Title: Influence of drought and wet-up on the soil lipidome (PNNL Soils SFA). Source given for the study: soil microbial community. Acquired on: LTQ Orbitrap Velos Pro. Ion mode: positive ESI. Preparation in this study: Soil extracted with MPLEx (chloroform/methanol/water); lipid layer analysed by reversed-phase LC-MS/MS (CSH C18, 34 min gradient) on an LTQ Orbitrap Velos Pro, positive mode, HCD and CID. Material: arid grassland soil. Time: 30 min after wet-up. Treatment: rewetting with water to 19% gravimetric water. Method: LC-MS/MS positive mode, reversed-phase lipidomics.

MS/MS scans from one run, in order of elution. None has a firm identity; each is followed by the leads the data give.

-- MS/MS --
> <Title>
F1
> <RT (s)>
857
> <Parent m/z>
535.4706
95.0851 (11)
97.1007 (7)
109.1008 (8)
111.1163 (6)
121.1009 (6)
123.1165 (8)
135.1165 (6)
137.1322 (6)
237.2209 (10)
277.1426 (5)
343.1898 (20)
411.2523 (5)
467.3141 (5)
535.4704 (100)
By mass alone: 137.1322 C10H17+, 135.1165 C10H15+, 123.1165 C9H15+, 121.1009 C9H13+, 111.1163 C8H15+, 109.1008 C8H13+, 97.1007 C7H13+, 95.0851 C7H11+.

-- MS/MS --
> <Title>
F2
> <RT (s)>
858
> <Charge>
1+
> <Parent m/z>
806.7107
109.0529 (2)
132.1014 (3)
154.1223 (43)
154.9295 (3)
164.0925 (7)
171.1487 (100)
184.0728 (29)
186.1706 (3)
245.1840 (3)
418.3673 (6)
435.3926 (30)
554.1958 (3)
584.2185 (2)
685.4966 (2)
By mass alone: 171.1487 C9H19N2O+, 164.0925 C7H10N5+, 154.1223 C9H16NO+.

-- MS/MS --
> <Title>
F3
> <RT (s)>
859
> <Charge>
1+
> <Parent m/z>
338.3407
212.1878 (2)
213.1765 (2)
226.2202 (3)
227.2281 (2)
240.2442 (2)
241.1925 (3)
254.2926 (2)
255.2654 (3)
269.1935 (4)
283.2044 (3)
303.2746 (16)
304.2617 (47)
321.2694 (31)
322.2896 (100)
Best ion formula, uncertain: C22H44NO+. A better scan would help confirm this. Some main peaks are unassigned, so the spectrum may be mixed.

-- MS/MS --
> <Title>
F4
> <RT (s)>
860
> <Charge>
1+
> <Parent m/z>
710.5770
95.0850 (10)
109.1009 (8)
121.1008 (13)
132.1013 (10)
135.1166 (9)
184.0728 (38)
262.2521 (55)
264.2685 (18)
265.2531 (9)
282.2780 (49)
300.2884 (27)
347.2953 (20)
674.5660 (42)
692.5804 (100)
By mass alone: 135.1166 C10H15+, 121.1008 C9H13+, 109.1009 C8H13+, 95.0850 C7H11+.

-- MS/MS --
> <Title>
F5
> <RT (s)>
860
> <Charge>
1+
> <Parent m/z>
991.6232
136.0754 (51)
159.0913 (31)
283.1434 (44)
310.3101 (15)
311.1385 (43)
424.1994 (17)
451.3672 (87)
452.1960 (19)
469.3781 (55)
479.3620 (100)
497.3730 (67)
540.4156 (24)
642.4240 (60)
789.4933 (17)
By mass alone: 159.0913 C10H11N2+, 136.0754 C8H10NO+. Possible markers: 159.0913 (tryptophan immonium), 136.0754 (tyrosine immonium).

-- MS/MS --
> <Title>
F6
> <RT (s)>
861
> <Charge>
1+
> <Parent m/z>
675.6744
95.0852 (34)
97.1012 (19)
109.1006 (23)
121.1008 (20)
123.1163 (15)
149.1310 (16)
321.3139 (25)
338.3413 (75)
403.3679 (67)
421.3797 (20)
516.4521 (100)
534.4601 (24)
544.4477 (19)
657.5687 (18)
Best ion formula, uncertain: C44H87N2O2+. Another ion of the same compound would help confirm this.

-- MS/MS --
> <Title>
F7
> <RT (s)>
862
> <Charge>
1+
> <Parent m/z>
551.3716
95.0850 (33) "C7H11+"
109.1008 (36) "C8H13+"
123.1164 (24) "C9H15+"
135.1162 (27) "C10H15+"
203.1787 (23) "C15H23+"
221.0803 (69) "C12H13O4+"
275.1279 (35) "C16H19O4+"
277.1426 (29) "C16H21O4+"
291.1220 (32) "C16H19O5+"
293.1377 (73) "C16H21O5+"
347.1838 (34) "C20H27O5+"
359.1840 (38) "C21H27O5+ loss of C14H24"
427.2472 (34) "C26H35O5+ loss of C9H16"
533.2775 (100)
Best ion formula, uncertain: C35H51O5+. Likely class: Prenol lipids. Confidence 0.72.
Possible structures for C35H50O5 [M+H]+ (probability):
- 0.06 CC(C)=CCCC1(C)C(CC=C(C)C)CC2(CC=C(C)C)C(=O)C1(C(=O)C(C)C)C(=O)C1=C2OC(C)(C)C2OC12 (in silico)
- 0.04 CC(C)=CCCC(C)=CCC12CC3C(C4OC4(C)C)C(CC=C(C)C)(C1=O)C(=O)C(C(=O)C(C)C)(C2=O)C3(C)C
- 0.90 other

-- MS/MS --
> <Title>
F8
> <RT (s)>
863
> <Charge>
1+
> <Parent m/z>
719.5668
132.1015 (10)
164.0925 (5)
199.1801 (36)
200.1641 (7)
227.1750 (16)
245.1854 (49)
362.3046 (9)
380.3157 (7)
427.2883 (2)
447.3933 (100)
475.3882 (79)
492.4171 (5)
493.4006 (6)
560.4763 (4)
Ranked ion formulas (unconfirmed): C39H80N2O7P+ (score 0.50, explains 92%). Top candidate: [M+H]+ of C39H79N2O7P. Under C39H80N2O7P+: main product ions: 560.4763 C32H67NO4P+, 493.4006 C27H58O5P+, 492.4171 C27H59NO4P+, 475.3882 C27H56O4P+, 447.3933 C26H56O3P+, 380.3157 C23H42NO3+, 362.3046 C23H40NO2+, 245.1854 C12H25N2O3+, 227.1750 C12H23N2O2+, 200.1641 C11H22NO2+, 199.1801 C11H23N2O+, 132.1015 C6H14NO2+.

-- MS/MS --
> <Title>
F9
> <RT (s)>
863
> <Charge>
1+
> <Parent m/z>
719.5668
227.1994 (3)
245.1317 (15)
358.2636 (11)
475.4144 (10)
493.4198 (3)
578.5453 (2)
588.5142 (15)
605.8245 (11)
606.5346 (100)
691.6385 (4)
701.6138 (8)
Ranked ion formulas (unconfirmed): C39H80N2O7P+ (score 0.22, explains 73%).

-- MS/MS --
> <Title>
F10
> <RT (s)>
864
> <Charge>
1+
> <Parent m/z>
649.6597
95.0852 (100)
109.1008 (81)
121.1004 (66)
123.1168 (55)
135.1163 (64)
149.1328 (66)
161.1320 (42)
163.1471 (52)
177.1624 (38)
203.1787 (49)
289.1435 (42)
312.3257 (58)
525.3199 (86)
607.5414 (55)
By mass alone: 163.1471 C12H19+, 161.1320 C12H17+, 149.1328 C11H17+, 135.1163 C10H15+, 123.1168 C9H15+, 121.1004 C9H13+, 109.1008 C8H13+, 95.0852 C7H11+.

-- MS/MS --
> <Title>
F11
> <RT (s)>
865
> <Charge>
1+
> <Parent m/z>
565.3872
221.0804 (41) "C12H13O4+"
277.1428 (84) "C16H21O4+"
291.1585 (90) "C17H23O4+"
307.1529 (38) "C17H23O5+"
341.1740 (37) "C21H25O4+"
357.2048 (39) "C22H29O4+"
361.2000 (37) "C21H29O5+"
373.1995 (53) "C22H29O5+ loss of C14H24"
383.2205 (60) "C24H31O4+ loss of C12H22O"
409.2361 (70) "C26H33O4+ loss of C10H20O"
441.2625 (72) "C27H37O5+ loss of C9H16"
481.3306 (37) "C31H45O4+ loss of C5H8O"
497.3258 (100) "C31H45O5+ loss of C5H8"
565.3868 (66) "precursor"
Ion C36H53O5+, likely [M+H]+ of C36H52O5; structure open. Likely class: Prenol lipids. Confidence 0.83.

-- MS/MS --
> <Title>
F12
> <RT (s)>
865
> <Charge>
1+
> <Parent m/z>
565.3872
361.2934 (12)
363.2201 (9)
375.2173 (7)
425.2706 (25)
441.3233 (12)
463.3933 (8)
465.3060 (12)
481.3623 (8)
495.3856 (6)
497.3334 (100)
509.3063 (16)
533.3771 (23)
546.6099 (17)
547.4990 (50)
Ion formula C36H53O5+; adduct and structure open. A better scan would help confirm this. Some main peaks are unassigned, so the spectrum may be mixed.

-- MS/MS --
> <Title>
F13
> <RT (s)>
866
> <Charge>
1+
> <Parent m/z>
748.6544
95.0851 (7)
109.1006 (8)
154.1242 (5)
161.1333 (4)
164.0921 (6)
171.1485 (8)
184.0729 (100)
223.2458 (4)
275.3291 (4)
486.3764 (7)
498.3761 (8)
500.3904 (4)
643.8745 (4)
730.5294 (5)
By mass alone: 109.1006 C8H13+, 95.0851 C7H11+.

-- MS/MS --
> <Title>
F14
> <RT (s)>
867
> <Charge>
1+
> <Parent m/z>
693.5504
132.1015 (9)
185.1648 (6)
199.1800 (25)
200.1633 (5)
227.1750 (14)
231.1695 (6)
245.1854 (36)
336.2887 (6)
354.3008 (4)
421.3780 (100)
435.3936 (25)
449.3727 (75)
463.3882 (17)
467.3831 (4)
Ranked ion formulas (unconfirmed): C37H78N2O7P+ (score 0.12, explains 93%). By mass alone: 132.1015 C6H14NO2+.

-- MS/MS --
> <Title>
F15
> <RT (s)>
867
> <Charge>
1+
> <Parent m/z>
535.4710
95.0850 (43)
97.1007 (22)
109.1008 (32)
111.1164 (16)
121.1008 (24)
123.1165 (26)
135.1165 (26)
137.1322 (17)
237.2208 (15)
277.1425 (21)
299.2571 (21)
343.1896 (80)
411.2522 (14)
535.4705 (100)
By mass alone: 137.1322 C10H17+, 135.1165 C10H15+, 123.1165 C9H15+, 121.1008 C9H13+, 111.1164 C8H15+, 109.1008 C8H13+, 97.1007 C7H13+, 95.0850 C7H11+.

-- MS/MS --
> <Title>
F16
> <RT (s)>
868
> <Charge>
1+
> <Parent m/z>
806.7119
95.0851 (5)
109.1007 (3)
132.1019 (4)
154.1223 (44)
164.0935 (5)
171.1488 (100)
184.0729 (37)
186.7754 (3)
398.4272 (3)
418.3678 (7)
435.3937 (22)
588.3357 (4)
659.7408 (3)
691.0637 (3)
By mass alone: 171.1488 C9H19N2O+, 154.1223 C9H16NO+.

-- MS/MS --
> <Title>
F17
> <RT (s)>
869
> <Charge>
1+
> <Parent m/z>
338.3409
95.0850 (22) "C7H11+"
97.1006 (34) "C7H13+"
98.1041 (14)
100.0751 (14) "C5H10NO+"
109.1008 (17) "C8H13+"
111.1165 (22) "C8H15+"
114.0910 (23) "C6H12NO+"
121.1009 (16) "C9H13+"
128.1067 (21) "C7H14NO+"
135.1166 (19) "C10H15+"
149.1321 (18) "C11H17+ loss of C11H27NO"
304.3071 (100)
322.3177 (96)
338.3412 (50) "precursor"
Ion formula C22H44NO+; adduct and structure open. Confidence 0.92.

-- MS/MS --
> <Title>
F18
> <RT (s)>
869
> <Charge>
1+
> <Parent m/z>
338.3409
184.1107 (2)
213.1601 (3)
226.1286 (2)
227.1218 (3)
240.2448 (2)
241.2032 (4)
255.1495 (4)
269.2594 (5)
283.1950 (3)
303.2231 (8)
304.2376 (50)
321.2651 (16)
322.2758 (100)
Best ion formula, uncertain: C22H44NO+. A better scan would help confirm this. Some main peaks are unassigned, so the spectrum may be mixed.

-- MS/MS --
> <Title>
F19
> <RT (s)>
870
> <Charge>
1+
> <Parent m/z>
553.3875
95.0851 (17) "C7H11+"
109.1010 (19) "C8H13+"
121.1010 (10) "C9H13+"
123.1163 (17) "C9H15+"
125.1070 (48)
135.1167 (13) "C10H15+"
223.0965 (13) "C12H15O4+"
225.0753 (100) "C11H13O5+"
281.1383 (25) "C15H21O5+"
349.2008 (10) "C20H29O5+"
427.2839 (28) "C27H39O4+ loss of C8H14O"
483.3457 (11) "C31H47O4+ loss of C4H6O"
535.4905 (19)
553.3860 (74) "precursor"
Ion C35H53O5+, likely [M+H]+ of C35H52O5; structure open. Confidence 0.77.

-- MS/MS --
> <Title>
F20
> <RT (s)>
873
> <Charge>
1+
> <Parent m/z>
565.3872
221.0804 (96) "C12H13O4+"
239.0912 (13) "C12H15O5+"
265.1069 (6) "C14H17O5+"
277.1422 (6) "C16H21O4+"
291.1581 (9) "C17H23O4+"
293.1377 (51) "C16H21O5+"
305.1368 (8) "C17H21O5+"
361.2000 (7) "C21H29O5+"
373.1998 (15) "C22H29O5+ loss of C14H24"
425.2686 (12) "C27H37O4+ loss of C9H16O"
441.2626 (100) "C27H37O5+ loss of C9H16"
497.3252 (26) "C31H45O5+ loss of C5H8"
509.3260 (11) "C32H45O5+ loss of C4H8"
565.3804 (8)
Ion C36H53O5+, likely [M+H]+ of C36H52O5; structure open. Confidence 0.81.
Possible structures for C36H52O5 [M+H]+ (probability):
- 0.14 CCC(C)C(=O)C12C(=O)C3=C(OC(C)(C)C4OC34)C(CC=C(C)C)(CC(CC=C(C)C)C1(C)CCC=C(C)C)C2=O (in silico)
- 0.86 other

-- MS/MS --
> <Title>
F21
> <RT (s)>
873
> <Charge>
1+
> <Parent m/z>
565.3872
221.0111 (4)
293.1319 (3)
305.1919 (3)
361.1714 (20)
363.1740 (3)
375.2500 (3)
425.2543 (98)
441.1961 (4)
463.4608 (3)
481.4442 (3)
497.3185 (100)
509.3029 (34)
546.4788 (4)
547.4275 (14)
Best ion formula, uncertain: C36H53O5+. A better scan would help confirm this. Some main peaks are unassigned, so the spectrum may be mixed.

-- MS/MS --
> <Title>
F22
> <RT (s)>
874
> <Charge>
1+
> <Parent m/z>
602.4803
95.0850 (2)
109.1008 (2)
124.0059 (12) "C2H6NO3S+"
234.1443 (4)
334.2404 (91) "C17H36NO3S+"
352.2506 (100) "C17H38NO4S+"
584.4696 (29) "C34H66NO4S+ loss of H2O"
602.4809 (28) "precursor"
Best ion formula, uncertain: C34H68NO5S+. A better scan would help confirm this. Confidence 0.66.

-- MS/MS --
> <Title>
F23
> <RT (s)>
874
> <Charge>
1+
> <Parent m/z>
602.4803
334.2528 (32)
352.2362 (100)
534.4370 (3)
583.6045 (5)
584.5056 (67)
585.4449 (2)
Best ion formula, uncertain: C34H68NO5S+. A better scan would help confirm this. Some main peaks are unassigned, so the spectrum may be mixed.

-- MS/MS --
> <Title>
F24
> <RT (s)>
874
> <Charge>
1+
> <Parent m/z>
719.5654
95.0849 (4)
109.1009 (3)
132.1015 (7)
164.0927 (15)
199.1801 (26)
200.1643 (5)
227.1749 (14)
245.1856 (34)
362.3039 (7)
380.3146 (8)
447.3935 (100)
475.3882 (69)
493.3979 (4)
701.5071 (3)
Ranked ion formulas (unconfirmed): C39H80N2O7P+ (score 0.13, explains 89%). By mass alone: 164.0927 C7H10N5+, 132.1015 C6H14NO2+.

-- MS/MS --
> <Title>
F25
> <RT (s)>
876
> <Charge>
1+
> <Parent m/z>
523.4708
95.0850 (34) "C7H11+"
97.1007 (16) "C7H13+"
109.1008 (25) "C8H13+"
111.1164 (15) "C8H15+"
121.1008 (1)
123.1165 (22) "C9H15+"
125.1321 (6) "C9H17+"
135.1167 (1)
137.1322 (14) "C10H17+"
151.1478 (7) "C11H19+"
165.1635 (1) "C12H21+"
207.2102 (7) "C15H27+"
225.2208 (4) "C15H29O+"
523.4714 (100) "precursor"
Best ion formula, uncertain: C33H63O4+.

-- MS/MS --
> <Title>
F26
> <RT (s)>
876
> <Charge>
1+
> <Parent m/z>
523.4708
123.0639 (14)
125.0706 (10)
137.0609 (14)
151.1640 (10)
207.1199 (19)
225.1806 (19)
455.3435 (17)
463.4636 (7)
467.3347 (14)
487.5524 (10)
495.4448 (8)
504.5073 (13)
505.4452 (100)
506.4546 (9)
Ion formula C33H63O4+; adduct and structure open. A better scan would help confirm this.

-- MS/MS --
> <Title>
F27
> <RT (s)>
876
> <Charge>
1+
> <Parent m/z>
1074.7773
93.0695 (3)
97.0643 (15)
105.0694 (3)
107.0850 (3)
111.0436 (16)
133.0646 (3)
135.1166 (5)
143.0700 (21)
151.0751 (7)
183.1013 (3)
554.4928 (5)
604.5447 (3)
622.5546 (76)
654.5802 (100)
By mass alone: 143.0700 C7H11O3+, 111.0436 C6H7O2+.

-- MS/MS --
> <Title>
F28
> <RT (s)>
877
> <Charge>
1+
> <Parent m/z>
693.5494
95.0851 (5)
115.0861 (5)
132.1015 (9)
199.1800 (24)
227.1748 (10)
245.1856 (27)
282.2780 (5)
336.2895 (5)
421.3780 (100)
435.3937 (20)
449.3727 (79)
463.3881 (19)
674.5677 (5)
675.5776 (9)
By mass alone: 132.1015 C6H14NO2+, 95.0851 C7H11+.

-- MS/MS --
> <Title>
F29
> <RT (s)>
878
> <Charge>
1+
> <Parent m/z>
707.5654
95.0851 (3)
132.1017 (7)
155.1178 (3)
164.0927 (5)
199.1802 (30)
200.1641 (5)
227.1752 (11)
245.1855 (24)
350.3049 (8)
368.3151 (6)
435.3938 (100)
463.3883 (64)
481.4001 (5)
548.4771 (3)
Ranked ion formulas (unconfirmed): C38H80N2O7P+ (score 0.11, explains 94%). By mass alone: 132.1017 C6H14NO2+.
